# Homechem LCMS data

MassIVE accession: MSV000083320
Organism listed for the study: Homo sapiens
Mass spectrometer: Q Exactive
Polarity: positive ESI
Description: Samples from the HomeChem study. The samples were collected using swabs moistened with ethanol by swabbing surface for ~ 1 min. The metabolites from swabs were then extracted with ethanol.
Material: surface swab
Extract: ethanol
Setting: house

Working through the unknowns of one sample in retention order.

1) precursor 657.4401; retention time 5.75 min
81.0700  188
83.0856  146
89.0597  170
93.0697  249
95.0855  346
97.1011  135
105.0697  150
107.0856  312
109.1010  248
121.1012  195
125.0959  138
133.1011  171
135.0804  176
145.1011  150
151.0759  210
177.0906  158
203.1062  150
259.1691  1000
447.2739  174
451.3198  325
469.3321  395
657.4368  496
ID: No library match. No formula scored well. By mass alone: 151.0759 C9H11O2+, 145.1011 C11H13+, 133.1011 C10H13+, 109.1010 C8H13+, 107.0856 C8H11+, 105.0697 C8H9+, 97.1011 C7H13+, 95.0855 C7H11+, 93.0697 C7H9+, 89.0597 C4H9O2+, 83.0856 C6H11+, 81.0700 C6H9+.

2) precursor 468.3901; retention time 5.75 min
81.0700  22
83.0856  25
85.1012  180 [C6H13+]
87.0440  36
89.0597  1000
93.0696  22
97.1010  30
99.1165  24
117.0908  28
133.0858  425
177.1120  108
195.1226  21
198.9647  55
242.9545  28
257.2476  66 [C16H33O2+]
283.1749  101 [C12H27O7+]
301.2733  21
355.0810  24
356.0825  30
451.3629  180 [C24H51O7+]
ID: Likely formula C24H50O7 ([M+NH4]+, ion C24H54NO7+). Likely class: Organooxygen compounds. Estimated probability 0.80.
Candidates for C24H50O7 [M+NH4]+, with the chance of each: Hexaethylene glycol monododecyl ether, CCCCCCCCCCCCOCCOCCOCCOCCOCCOCCO (0.38) | CCCCCCCCCCC(C)OCCOCCOCCOCCOCCOCCO (in silico) (0.05) | other (0.57)

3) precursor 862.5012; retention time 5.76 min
81.0699  66 [C6H9+]
87.0302  44
94.0236  47
95.0851  70 [C7H11+]
97.1010  89 [C7H13+]
99.0075  261 [C4H3O3+]
101.0233  65 [C4H5O3+]
111.0441  56 [C6H7O2+]
113.1321  58 [C8H17+]
117.0185  85 [C4H5O4+]
125.0955  70
137.0965  52 [C9H13O+]
180.9802  438 [C4H5O6S+]
189.1114  75 [C9H17O4+]
198.9904  1000 [C4H7O7S+]
227.1274  51 [C12H19O4+]
277.2172  63 [C18H29O2+]
581.9707  63
594.1126  58
685.5471  64
ID: Tentatively Docusate, CCCCC(CC)COC(=O)CC(C(=O)OCC(CC)CCCC)S(=O)(=O)O or a related isomer (C20H38O7S, [2M+NH4]+). Another ion of the same compound would help confirm this. Estimated probability 0.51.

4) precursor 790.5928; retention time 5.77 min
81.0700  62 [C6H9+]
83.0855  33
87.0440  55 [C4H7O2+]
91.0542  27
95.0854  56 [C7H11+]
97.0647  30
97.1010  54 [C7H13+]
99.0804  91 [C6H11O+]
101.0961  29
107.0855  56 [C8H11+]
109.1008  29
111.0437  30
115.0753  149 [C6H11O2+]
117.0909  1000 [C6H13O2+]
121.1010  23
125.0961  97
153.0911  31
175.1326  365 [C9H19O3+]
189.1121  63 [C9H17O4+]
227.1277  114 [C12H19O4+]
233.1748  128 [C12H25O4+]
291.2166  39
ID: [M+NH4]+ of C39H80O14; best candidate, uncertain: CC(O)COC(C)COC(C)COC(C)COC(C)COC(C)COC(C)COC(C)COC(C)COC(C)COC(C)COC(C)COC(C)CO. Likely class: Organooxygen compounds. This scan alone may not settle the call. Estimated probability 0.70.
Candidates for C39H80O14 [M+NH4]+, with the chance of each: CC(O)COC(C)COC(C)COC(C)COC(C)COC(C)COC(C)COC(C)COC(C)COC(C)COC(C)COC(C)COC(C)CO (0.70) | other (0.30)

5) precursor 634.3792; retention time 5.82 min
83.0857  488 [C6H11+]
87.0442  166 [C4H7O2+]
89.0597  251 [C4H9O2+]
97.1012  571 [C7H13+]
107.0855  239 [C8H11+]
111.0803  270 [C7H11O+]
125.0961  1000
135.0802  196
139.0753  164 [C8H11O2+]
153.0911  243 [C9H13O2+]
157.0861  220 [C8H13O3+]
171.1017  157 [C9H15O3+]
175.0966  392 [C8H15O4+]
189.1121  543 [C9H17O4+]
213.1121  724 [C11H17O4+]
217.1430  256 [C11H21O4+]
227.1278  936 [C12H19O4+]
383.2067  519 [C20H31O7+]
401.2161  379 [C20H33O8+]
429.2485  337 [C22H37O8+]
443.2634  339 [C23H39O8+]
599.3421  363 [C31H51O11+]
ID: Likely formula C31H52O12 ([M+NH4]+, ion C31H56NO12+). Estimated probability 0.87.

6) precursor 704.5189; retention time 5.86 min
81.0703  34
83.0858  55 [C6H11+]
85.1013  243 [C6H13+]
87.0441  121 [C4H7O2+]
89.0597  1000 [C4H9O2+]
93.0698  35
95.0854  32
97.1012  51 [C7H13+]
107.0852  35
117.0910  96 [C6H13O2+]
121.1010  27
125.0959  69
131.0703  29
133.0859  439 [C6H13O3+]
141.1637  28
177.1119  152 [C8H17O4+]
189.1119  53 [C9H17O4+]
227.1270  83 [C12H19O4+]
229.2168  74 [C14H29O2+]
273.2424  40
687.4878  42 [C34H71O13+]
704.5149  47 [C34H74NO13+ precursor]
ID: Likely formula C34H70O13 ([M+NH4]+, ion C34H74NO13+). This scan alone may not settle the call. Estimated probability 0.77.
Candidates for C34H70O13 [M+NH4]+, with the chance of each: CCCCCCCCCCOCCOCCOCCOCCOCCOCCOCCOCCOCCOCCOCCOCCO (0.38) | other (0.62)

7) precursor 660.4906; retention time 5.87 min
83.0855  44 [C6H11+]
85.1012  242 [C6H13+]
87.0441  94 [C4H7O2+]
89.0597  1000 [C4H9O2+]
93.0698  26
97.1013  32
99.1168  20
107.0856  24
109.1012  29
117.0908  67 [C6H13O2+]
121.1011  22
125.0958  30
131.0705  25
133.0858  402 [C6H13O3+]
141.1634  25
177.1119  107 [C8H17O4+]
229.2164  48 [C14H29O2+]
273.2420  38
643.4610  34
660.4838  29 [C32H70NO12+ precursor]
ID: Tentatively CCCCCCCCCCOCCOCCOCCOCCOCCOCCOCCOCCOCCOCCOCCO or a related isomer (C32H66O12, [M+NH4]+). Likely class: Organooxygen compounds. Estimated probability 0.58.
Candidates for C32H66O12 [M+NH4]+, with the chance of each: CCCCCCCCCCOCCOCCOCCOCCOCCOCCOCCOCCOCCOCCOCCO (0.58) | other (0.42)

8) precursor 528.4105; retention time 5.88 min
83.0856  27
85.1012  254 [C6H13+]
87.0441  53 [C4H7O2+]
89.0597  1000 [C4H9O2+]
99.1169  23
117.0909  52 [C6H13O2+]
133.0858  428 [C6H13O3+]
141.1636  26
177.1120  109 [C8H17O4+]
185.1899  28
229.2162  61 [C14H29O2+]
273.2426  40
371.2273  34
511.3836  103 [C26H55O9+]
528.4114  21 [C26H58NO9+ precursor]
ID: [M+NH4]+ of C26H54O9; probably CCCCCCCCCCOCCOCCOCCOCCOCCOCCOCCOCCO or a near isomer. Likely class: Organooxygen compounds. Estimated probability 0.70.
Candidates for C26H54O9 [M+NH4]+, with the chance of each: CCCCCCCCCCOCCOCCOCCOCCOCCOCCOCCOCCO (0.70) | other (0.30)

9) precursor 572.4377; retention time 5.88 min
83.0856  40 [C6H11+]
85.1012  260 [C6H13+]
87.0440  68 [C4H7O2+]
89.0597  1000 [C4H9O2+]
99.1169  24
117.0909  64 [C6H13O2+]
125.0959  23
133.0858  472 [C6H13O3+]
141.1636  33
177.1121  152 [C8H17O4+]
185.1896  32
221.1378  21
229.2160  71 [C14H29O2+]
273.2423  49 [C16H33O3+]
415.2515  30
555.4102  86 [C28H59O10+]
572.4412  32 [C28H62NO10+ precursor]
ID: Tentatively CCCCCCCCCCOCCOCCOCCOCCOCCOCCOCCOCCOCCO or a related isomer (C28H58O10, [M+NH4]+). Likely class: Organooxygen compounds. Estimated probability 0.52.
Candidates for C28H58O10 [M+NH4]+, with the chance of each: CCCCCCCCCCOCCOCCOCCOCCOCCOCCOCCOCCOCCO (0.52) | CC(C)CCCCCCCOCCOCCOCCOCCOCCOCCOCCOCCOCCO (0.04) | other (0.44)

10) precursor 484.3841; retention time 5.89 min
83.0858  27
85.1012  278 [C6H13+]
87.0442  34
89.0597  1000 [C4H9O2+]
99.1167  24
117.0910  40 [C6H13O2+]
133.0858  409 [C6H13O3+]
141.1635  32
177.1120  117 [C8H17O4+]
185.1898  30
221.1386  22
229.2164  56 [C14H29O2+]
273.2421  39
327.2010  61 [C14H31O8+]
467.3575  147 [C24H51O8+]
ID: Tentatively CCCCCCCCCCOCCOCCOCCOCCOCCOCCOCCO or a related isomer (C24H50O8, [M+NH4]+). Likely class: Organooxygen compounds. Estimated probability 0.66.
Candidates for C24H50O8 [M+NH4]+, with the chance of each: CCCCCCCCCCOCCOCCOCCOCCOCCOCCOCCO (0.66) | other (0.34)

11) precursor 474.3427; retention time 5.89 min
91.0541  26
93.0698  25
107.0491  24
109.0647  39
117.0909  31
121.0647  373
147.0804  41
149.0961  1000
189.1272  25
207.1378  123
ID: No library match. Formula candidates: C25H48NO7+ (100% of fragment height). If C25H48NO7+: fragments: 207.1378 C13H19O2+, 149.0961 C10H13O+, 147.0804 C10H11O+, 121.0647 C8H9O+.

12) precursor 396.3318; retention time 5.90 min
83.0857  23
85.1012  262 [C6H13+]
87.0440  21
89.0597  1000 [C4H9O2+]
99.1169  26
133.0858  386 [C6H13O3+]
151.0965  29
177.1120  81 [C8H17O4+]
185.1898  21
195.1220  24
229.2162  43
239.1487  123 [C10H23O6+]
273.2415  21
379.3052  250 [C20H43O6+]
ID: Tentatively 2-[2-[2-[2-(2-decoxyethoxy)ethoxy]ethoxy]ethoxy]ethanol, CCCCCCCCCCOCCOCCOCCOCCOCCO or a related isomer (C20H42O6, [M+NH4]+). Likely class: Organooxygen compounds. Estimated probability 0.52.
Candidates for C20H42O6 [M+NH4]+, with the chance of each: 2-[2-[2-[2-(2-decoxyethoxy)ethoxy]ethoxy]ethoxy]ethanol, CCCCCCCCCCOCCOCCOCCOCCOCCO (0.52) | CCCCC(C)CCCCOCCOCCOCCOCCOCCO (0.06) | CCCCCCC(C)CCOCCOCCOCCOCCOCCO (0.05) | CC(C)CCCCCCCOCCOCCOCCOCCOCCO (0.04) | CCCCCC(C)CCCOCCOCCOCCOCCOCCO (0.04) | other (0.29)

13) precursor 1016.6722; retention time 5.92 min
87.0441  399 [C4H7O2+]
89.0597  1000 [C4H9O2+]
93.0698  40
117.0907  47 [C6H13O2+]
119.0850  53 [C9H11+]
121.0646  176 [C8H9O+]
131.0700  79 [C6H11O3+]
133.0857  500 [C6H13O3+]
135.0804  51
135.1169  41 [C10H15+]
147.0804  194 [C10H11O+]
149.0962  60 [C10H13O+]
159.1165  44 [C12H15+]
163.1117  44 [C11H15O+]
165.0907  66 [C10H13O2+]
175.0968  36
177.1119  122 [C8H17O4+]
177.1269  38
233.1898  329 [C16H25O+]
277.2162  286 [C18H29O2+]
321.2431  40
1016.6666  61 [C50H98NO19+ precursor]
ID: Likely formula C50H94O19 ([M+NH4]+, ion C50H98NO19+). Estimated probability 0.89.
Candidates for C50H94O19 [M+NH4]+, with the chance of each: CC(C)(C)CC(C)(C)c1ccc(OCCOCCOCCOCCOCCOCCOCCOCCOCCOCCOCCOCCOCCOCCOCCOCCOCCOCCO)cc1 (0.48) | CCCCCCCCc1ccc(OCCOCCOCCOCCOCCOCCOCCOCCOCCOCCOCCOCCOCCOCCOCCOCCOCCOCCO)cc1 (0.21) | other (0.31)

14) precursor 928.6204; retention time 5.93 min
87.0441  365 [C4H7O2+]
89.0597  1000 [C4H9O2+]
91.0542  34
93.0698  36
107.0854  30
117.0909  35
119.0492  32
121.0647  175 [C8H9O+]
131.0702  64 [C6H11O3+]
133.0858  499 [C6H13O3+]
135.0804  49
147.0803  151 [C10H11O+]
149.0960  73 [C10H13O+]
163.1117  40
165.0907  66 [C10H13O2+]
175.0966  37
177.1121  84 [C8H17O4+]
177.1275  39
233.1899  333 [C16H25O+]
259.2041  32
277.2162  255 [C18H29O2+]
928.6215  55 [C46H90NO17+ precursor]
ID: Tentatively CC(C)(C)CC(C)(C)c1ccc(OCCOCCOCCOCCOCCOCCOCCOCCOCCOCCOCCOCCOCCOCCOCCOCCO)cc1 or a related isomer (C46H86O17, [M+NH4]+). Estimated probability 0.51.
Candidates for C46H86O17 [M+NH4]+, with the chance of each: CC(C)(C)CC(C)(C)c1ccc(OCCOCCOCCOCCOCCOCCOCCOCCOCCOCCOCCOCCOCCOCCOCCOCCO)cc1 (0.32) | CCCCCCCCc1ccc(OCCOCCOCCOCCOCCOCCOCCOCCOCCOCCOCCOCCOCCOCCOCCOCCO)cc1 (0.14) | other (0.54)

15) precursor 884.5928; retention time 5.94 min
87.0440  331 [C4H7O2+]
89.0597  1000 [C4H9O2+]
93.0699  33
117.0909  35
119.0854  34
121.0647  196 [C8H9O+]
131.0701  97 [C6H11O3+]
133.0858  550 [C6H13O3+]
135.0801  54
147.0804  172 [C10H11O+]
149.0961  84 [C10H13O+]
163.1119  43 [C11H15O+]
165.0911  83 [C10H13O2+]
175.0963  55 [C8H15O4+]
177.1121  146 [C8H17O4+]
177.1272  35
233.1898  364 [C16H25O+]
259.2058  33
277.2160  331 [C18H29O2+]
321.2428  39
867.5641  41 [C44H83O16+]
884.5933  104 [C44H86NO16+ precursor]
ID: [M+NH4]+ of C44H82O16; best candidate, uncertain: CC(C)(C)CC(C)(C)c1ccc(OCCOCCOCCOCCOCCOCCOCCOCCOCCOCCOCCOCCOCCOCCOCCO)cc1. Estimated probability 0.56.
Candidates for C44H82O16 [M+NH4]+, with the chance of each: CC(C)(C)CC(C)(C)c1ccc(OCCOCCOCCOCCOCCOCCOCCOCCOCCOCCOCCOCCOCCOCCOCCO)cc1 (0.56) | other (0.44)

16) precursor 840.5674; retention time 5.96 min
87.0441  309 [C4H7O2+]
89.0597  1000 [C4H9O2+]
91.0543  31
93.0698  36
119.0490  32
121.0647  195 [C8H9O+]
131.0702  74 [C6H11O3+]
133.0858  479 [C6H13O3+]
135.0804  44
147.0804  155 [C10H11O+]
149.0962  75 [C10H13O+]
163.1117  42 [C11H15O+]
165.0910  93 [C10H13O2+]
175.0962  34
177.1120  122 [C8H17O4+]
177.1270  33
193.1223  31
233.1899  293 [C16H25O+]
277.2163  292 [C18H29O2+]
321.2426  43 [C20H33O3+]
823.5408  46 [C42H79O15+]
840.5688  88 [C42H82NO15+ precursor]
ID: Likely formula C42H78O15 ([M+NH4]+, ion C42H82NO15+). Estimated probability 0.73.
Candidates for C42H78O15 [M+NH4]+, with the chance of each: Triton X-100.14, CC(C)(C)CC(C)(C)c1ccc(OCCOCCOCCOCCOCCOCCOCCOCCOCCOCCOCCOCCOCCOCCO)cc1 (0.30) | CCCCCCCCc1ccc(OCCOCCOCCOCCOCCOCCOCCOCCOCCOCCOCCOCCOCCOCCO)cc1 (0.15) | other (0.55)

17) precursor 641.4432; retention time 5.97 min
81.0700  325 [C6H9+]
83.0856  178 [C6H11+]
93.0697  165 [C7H9+]
95.0855  584 [C7H11+]
105.0699  220 [C8H9+]
107.0853  274 [C8H11+]
109.1011  317 [C8H13+]
119.0853  172 [C9H11+]
121.1012  144
125.0962  179
133.1013  199 [C10H13+]
137.1324  646 [C10H17+]
145.1010  181 [C11H13+]
173.0962  176 [C12H13O+]
215.1430  145 [C15H19O+]
229.1581  170 [C16H21O+]
241.1595  163 [C17H21O+]
281.1896  141 [C20H25O+]
435.3264  326 [C30H43O2+]
561.3969  1000
605.4217  251 [C39H57O5+]
623.4307  582 [C39H59O6+]
ID: Ion formula probably C39H61O7+. Another ion of the same compound would help confirm this. Estimated probability 0.75.

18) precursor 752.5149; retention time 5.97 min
87.0441  247 [C4H7O2+]
89.0597  1000 [C4H9O2+]
107.0853  27
119.0855  33
121.0647  228 [C8H9O+]
131.0702  69 [C6H11O3+]
133.0858  481 [C6H13O3+]
135.0803  36
147.0803  176 [C10H11O+]
149.0960  78 [C10H13O+]
163.1117  42 [C11H15O+]
165.0911  96 [C10H13O2+]
175.0965  34
177.1125  123 [C8H17O4+]
191.1063  30
209.1173  27
233.1900  333 [C16H25O+]
259.2046  29
277.2162  336 [C18H29O2+]
321.2418  42 [C20H33O3+]
735.4894  73 [C38H71O13+]
752.5152  110 [C38H74NO13+ precursor]
ID: [M+NH4]+ of C38H70O13; best candidate, uncertain: CC(C)(C)CC(C)(C)c1ccc(OCCOCCOCCOCCOCCOCCOCCOCCOCCOCCOCCOCCO)cc1. Likely class: Benzene and substituted derivatives. Estimated probability 0.59.
Candidates for C38H70O13 [M+NH4]+, with the chance of each: CC(C)(C)CC(C)(C)c1ccc(OCCOCCOCCOCCOCCOCCOCCOCCOCCOCCOCCOCCO)cc1 (0.59) | CCCCCCCCc1ccc(OCCOCCOCCOCCOCCOCCOCCOCCOCCOCCOCCOCCO)cc1 (0.08) | other (0.33)

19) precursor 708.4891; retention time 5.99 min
87.0441  224 [C4H7O2+]
89.0597  1000 [C4H9O2+]
119.0855  36
121.0647  240 [C8H9O+]
131.0703  69 [C6H11O3+]
133.0858  585 [C6H13O3+]
135.0802  34
147.0803  163 [C10H11O+]
149.0961  73 [C10H13O+]
163.1116  37
165.0909  118 [C10H13O2+]
175.0964  46 [C8H15O4+]
177.1120  145 [C8H17O4+]
177.1273  38
191.1068  36
209.1173  35
233.1899  370 [C16H25O+]
259.2049  33
277.2162  398 [C18H29O2+]
321.2421  63 [C20H33O3+]
691.4620  99 [C36H67O12+]
708.4893  136 [C36H70NO12+ precursor]
ID: [M+NH4]+ of C36H66O12; best candidate, uncertain: Octoxynol-11, CC(C)(C)CC(C)(C)c1ccc(OCCOCCOCCOCCOCCOCCOCCOCCOCCOCCOCCO)cc1. Estimated probability 0.58.
Candidates for C36H66O12 [M+NH4]+, with the chance of each: Octoxynol-11, CC(C)(C)CC(C)(C)c1ccc(OCCOCCOCCOCCOCCOCCOCCOCCOCCOCCOCCO)cc1 (0.58) | CCCCCCCCc1ccc(OCCOCCOCCOCCOCCOCCOCCOCCOCCOCCOCCO)cc1 (0.08) | other (0.34)

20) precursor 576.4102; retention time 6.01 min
87.0441  146 [C4H7O2+]
89.0597  1000 [C4H9O2+]
93.0699  36
121.0647  431 [C8H9O+]
131.0702  34
133.0858  572 [C6H13O3+]
135.0804  41
147.0803  173 [C10H11O+]
149.0961  58 [C10H13O+]
163.1116  35
165.0909  238 [C10H13O2+]
177.1121  155 [C8H17O4+]
177.1273  35
191.1066  33
209.1171  66 [C12H17O3+]
233.1899  392 [C16H25O+]
259.2050  31
277.2160  474 [C18H29O2+]
321.2426  67
447.2586  114 [C22H39O9+]
559.3832  216 [C30H55O9+]
576.4102  71 [C30H58NO9+ precursor]
ID: [M+NH4]+ of C30H54O9; best candidate, uncertain: Anapoe-X-114, CC(C)(C)CC(C)(C)c1ccc(OCCOCCOCCOCCOCCOCCOCCOCCO)cc1. Estimated probability 0.53.
Candidates for C30H54O9 [M+NH4]+, with the chance of each: Anapoe-X-114, CC(C)(C)CC(C)(C)c1ccc(OCCOCCOCCOCCOCCOCCOCCOCCO)cc1 (0.53) | CCCCCCCCc1ccc(OCCOCCOCCOCCOCCOCCOCCOCCO)cc1 (0.11) | other (0.36)

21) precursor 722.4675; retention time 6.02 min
87.0441  379 [C4H7O2+]
89.0597  226 [C4H9O2+]
103.0389  1000 [C4H7O3+]
103.0752  27
121.0647  163 [C8H9O+]
131.0702  98 [C6H11O3+]
133.0858  163 [C6H13O3+]
135.0804  39
147.0652  90 [C6H11O4+]
147.0804  117 [C10H11O+]
149.0962  51 [C10H13O+]
165.0909  82 [C10H13O2+]
175.0966  54 [C8H15O4+]
177.1122  26
191.0912  28
233.1898  245 [C16H25O+]
235.1154  31
259.2060  29
277.2162  262 [C18H29O2+]
321.2423  50 [C20H33O3+]
705.4380  26
722.4702  154 [C36H68NO13+ precursor]
ID: [M+NH4]+ of C36H64O13; best candidate, uncertain: CC(C)(C)CC(C)(C)c1ccc(OCCOCCOCCOCCOCCOCCOCCOCCOCCOCCOCC(=O)O)cc1. Estimated probability 0.51.
Candidates for C36H64O13 [M+NH4]+, with the chance of each: CC(C)(C)CC(C)(C)c1ccc(OCCOCCOCCOCCOCCOCCOCCOCCOCCOCCOCC(=O)O)cc1 (0.51) | CCCCCCCCc1ccc(OCCOCCOCCOCCOCCOCCOCCOCCOCCOCCOCC(=O)O)cc1 (0.14) | other (0.35)

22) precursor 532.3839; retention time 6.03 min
87.0440  102 [C4H7O2+]
89.0597  1000
93.0698  59 [C7H9+]
119.0492  35
121.0647  554 [C8H9O+]
133.0858  550
135.0801  32
147.0803  181 [C10H11O+]
149.0960  64 [C10H13O+]
163.1118  36
165.0909  285 [C10H13O2+]
177.1119  116
177.1272  36
191.1059  27
209.1170  110 [C12H17O3+]
233.1899  382 [C16H25O+ from *CCOc1ccc(C(C)(C)CC(C)(C)C)cc1]
277.2161  387 [C18H29O2+ from *CCOCCOc1ccc(C(C)(C)CC(C)(C)C)cc1]
315.1809  29
321.2424  66
403.2324  192 [C20H35O8+ from *c1ccc(OCCOCCOCCOCCOCCOCCOCCO)cc1]
515.3573  234 [C28H51O8+]
532.3837  44 [C28H54NO8+ precursor]
ID: [M+NH4]+ of C28H50O8, probably CC(C)(C)CC(C)(C)c1ccc(OCCOCCOCCOCCOCCOCCOCCO)cc1. Likely class: Benzene and substituted derivatives. Estimated probability 0.78.
Candidates for C28H50O8 [M+NH4]+, with the chance of each: CC(C)(C)CC(C)(C)c1ccc(OCCOCCOCCOCCOCCOCCOCCO)cc1 (0.78) | other (0.22)
